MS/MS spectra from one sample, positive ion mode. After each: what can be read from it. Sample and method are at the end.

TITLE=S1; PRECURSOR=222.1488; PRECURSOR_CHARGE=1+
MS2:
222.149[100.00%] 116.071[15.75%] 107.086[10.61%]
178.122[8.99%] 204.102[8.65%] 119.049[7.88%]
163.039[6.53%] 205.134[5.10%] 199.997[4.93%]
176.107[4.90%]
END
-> Fragments with one fitting formula: 116.071 C5H10NO2+, 107.086 C8H11+. No confident formula. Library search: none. RT = 144 s

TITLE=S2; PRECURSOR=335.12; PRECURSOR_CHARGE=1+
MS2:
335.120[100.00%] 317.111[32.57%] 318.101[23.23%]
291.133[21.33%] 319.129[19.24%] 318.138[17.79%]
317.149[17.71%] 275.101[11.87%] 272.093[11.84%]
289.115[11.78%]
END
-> No confident formula. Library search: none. RT = 138 s

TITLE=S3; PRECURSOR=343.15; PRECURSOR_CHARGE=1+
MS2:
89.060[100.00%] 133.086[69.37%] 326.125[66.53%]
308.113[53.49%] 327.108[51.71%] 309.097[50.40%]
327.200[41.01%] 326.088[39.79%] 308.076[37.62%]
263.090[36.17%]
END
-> Fragments with one fitting formula: 89.060 C4H9O2+. No confident formula. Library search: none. RT = 135 s

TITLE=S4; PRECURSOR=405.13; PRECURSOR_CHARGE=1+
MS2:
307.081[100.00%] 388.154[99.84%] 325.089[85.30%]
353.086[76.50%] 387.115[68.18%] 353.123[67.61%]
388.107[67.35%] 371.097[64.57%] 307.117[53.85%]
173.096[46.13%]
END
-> No confident formula. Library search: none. RT = 137 s

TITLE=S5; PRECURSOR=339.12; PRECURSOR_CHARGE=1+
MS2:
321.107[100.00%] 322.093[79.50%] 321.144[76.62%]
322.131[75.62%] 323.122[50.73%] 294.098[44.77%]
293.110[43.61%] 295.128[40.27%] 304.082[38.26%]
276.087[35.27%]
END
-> No confident formula. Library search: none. RT = 133 s

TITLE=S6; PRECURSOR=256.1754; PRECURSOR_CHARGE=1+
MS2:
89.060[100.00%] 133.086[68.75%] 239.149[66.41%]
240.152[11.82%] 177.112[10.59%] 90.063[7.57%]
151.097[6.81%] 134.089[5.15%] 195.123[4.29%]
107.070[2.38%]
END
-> No confident formula. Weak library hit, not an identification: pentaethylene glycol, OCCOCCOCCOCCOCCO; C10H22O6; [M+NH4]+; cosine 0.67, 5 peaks. RT = 148 s

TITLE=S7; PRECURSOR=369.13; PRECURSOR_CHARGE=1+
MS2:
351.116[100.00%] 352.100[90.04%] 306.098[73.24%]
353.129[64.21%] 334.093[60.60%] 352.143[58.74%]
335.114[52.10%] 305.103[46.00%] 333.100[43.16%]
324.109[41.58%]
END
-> No confident formula. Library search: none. RT = 137 s

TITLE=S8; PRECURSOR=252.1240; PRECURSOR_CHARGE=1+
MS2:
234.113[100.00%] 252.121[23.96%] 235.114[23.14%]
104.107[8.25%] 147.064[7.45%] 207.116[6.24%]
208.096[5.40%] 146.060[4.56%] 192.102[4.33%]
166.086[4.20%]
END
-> Fragments with one fitting formula: 104.107 C5H14NO+. No confident formula. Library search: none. RT = 139 s

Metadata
Source given for the study: environmental samples
Mass spectrometer: Q Exactive
Preparation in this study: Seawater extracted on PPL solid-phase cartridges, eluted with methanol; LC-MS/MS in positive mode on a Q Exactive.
Material: seawater dissolved organic matter
Method: positive mode
Extract: PPL solid-phase extraction
Study: Marine DOM Hawaii K-Bay Survey
Keywords: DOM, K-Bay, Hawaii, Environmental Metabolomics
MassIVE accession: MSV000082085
